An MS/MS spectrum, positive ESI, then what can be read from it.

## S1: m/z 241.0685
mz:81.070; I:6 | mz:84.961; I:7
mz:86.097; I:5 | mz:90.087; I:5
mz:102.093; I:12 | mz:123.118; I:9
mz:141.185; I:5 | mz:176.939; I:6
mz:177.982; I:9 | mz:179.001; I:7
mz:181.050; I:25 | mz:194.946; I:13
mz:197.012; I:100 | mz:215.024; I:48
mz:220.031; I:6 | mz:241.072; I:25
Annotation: Tentative composition C9H14NaO6+. A better scan would help confirm this. Some main peaks are unassigned, so the spectrum may be mixed. Elutes at 152 s.

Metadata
Organism: Zea mays with Bacillus subtilis
Acquired on: Q-Exactive
Preparation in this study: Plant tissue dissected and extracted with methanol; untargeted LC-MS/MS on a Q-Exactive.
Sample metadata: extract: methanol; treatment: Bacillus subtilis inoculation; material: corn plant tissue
Title: Corn-Bacillus Interaction V
Keywords: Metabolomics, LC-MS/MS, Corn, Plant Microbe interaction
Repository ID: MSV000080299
